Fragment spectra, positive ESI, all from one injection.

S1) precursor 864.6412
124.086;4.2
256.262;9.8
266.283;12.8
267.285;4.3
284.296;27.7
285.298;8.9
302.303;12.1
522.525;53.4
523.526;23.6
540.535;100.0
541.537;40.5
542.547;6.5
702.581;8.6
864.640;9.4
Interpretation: Tentatively the lipid Hex2Cer 34:0;O2 (C46H89NO13, [M+H]+). Confidence 0.62. It comes off at 11.9 min.
Peak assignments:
- 864.640 C46H90NO13+ precursor
- 540.535 C34H70NO3+
- 522.525 C34H68NO2+
- 284.296 C18H38NO+
- 266.283 C18H36N+
- 256.262 C16H34NO+

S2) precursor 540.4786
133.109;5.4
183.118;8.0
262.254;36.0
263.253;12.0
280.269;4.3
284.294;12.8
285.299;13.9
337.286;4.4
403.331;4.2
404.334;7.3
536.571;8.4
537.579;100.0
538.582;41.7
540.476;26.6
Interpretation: Composition C36H62NO2+; not identified further. Another ion of the same compound would help confirm this. Much of the strong signal is not assigned to this ion. It comes off at 11.9 min.

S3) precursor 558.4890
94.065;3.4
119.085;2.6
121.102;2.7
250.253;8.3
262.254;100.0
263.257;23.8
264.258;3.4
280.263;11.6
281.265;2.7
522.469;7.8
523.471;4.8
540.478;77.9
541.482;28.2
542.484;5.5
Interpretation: Tentatively the lipid Cer 36:5;O2 (C36H63NO3, [M+H]+). Confidence 0.58. It comes off at 12.0 min.
Peak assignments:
- 540.478 C36H62NO2+ (H2O lost)
- 522.469 C36H60NO+ (2 H2O lost)
- 280.263 C18H34NO+
- 262.254 C18H32N+
- 250.253 C17H32N+

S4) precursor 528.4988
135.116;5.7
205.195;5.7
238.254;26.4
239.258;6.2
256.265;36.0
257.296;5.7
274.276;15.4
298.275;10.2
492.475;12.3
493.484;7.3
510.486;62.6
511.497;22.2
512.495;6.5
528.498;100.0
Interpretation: Ion C32H66NO4+, likely [M+H]+ of C32H65NO4; structure open. Class: Sphingolipids. Confidence 0.93. It comes off at 12.0 min.
Peak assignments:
- 528.498 C32H66NO4+ precursor
- 510.486 C32H64NO3+ (H2O lost)
- 492.475 C32H62NO2+ (2 H2O lost)
- 298.275 C18H36NO2+
- 274.276 C16H36NO2+
- 256.265 C16H34NO+
- 238.254 C16H32N+
- 205.195 C15H25+
- 135.116 C10H15+

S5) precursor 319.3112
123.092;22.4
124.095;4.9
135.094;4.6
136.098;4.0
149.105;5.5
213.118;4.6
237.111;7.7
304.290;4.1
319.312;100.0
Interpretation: Composition C21H39N2+; not identified further. A better scan would help confirm this. It comes off at 12.0 min.

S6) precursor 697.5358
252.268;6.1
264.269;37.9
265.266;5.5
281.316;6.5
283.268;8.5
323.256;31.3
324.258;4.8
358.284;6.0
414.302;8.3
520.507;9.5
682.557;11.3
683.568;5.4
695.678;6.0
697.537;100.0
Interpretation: Tentative composition C42H74NaO6+. A better scan would help confirm this. It comes off at 12.1 min.

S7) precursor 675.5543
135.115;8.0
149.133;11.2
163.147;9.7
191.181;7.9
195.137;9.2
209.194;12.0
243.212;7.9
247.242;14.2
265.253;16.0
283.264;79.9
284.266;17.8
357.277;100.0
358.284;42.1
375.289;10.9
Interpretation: By mass alone: 163.147 C12H19+, 149.133 C11H17+. Formula: undetermined. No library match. It comes off at 12.1 min.

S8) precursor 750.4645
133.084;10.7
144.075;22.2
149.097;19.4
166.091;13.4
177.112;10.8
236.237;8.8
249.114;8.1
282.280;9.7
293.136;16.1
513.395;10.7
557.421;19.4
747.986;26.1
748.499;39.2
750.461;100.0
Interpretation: By mass alone: 149.097 C10H13O+. Formula: undetermined. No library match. It comes off at 12.2 min.

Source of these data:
Sample origin: Homo sapiens
MS platform: maXis
Study design: Fecal samples from people with cystic fibrosis were profiled by LC-MS for GNPS analysis.
Sample: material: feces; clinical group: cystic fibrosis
Study: CF Fecal study
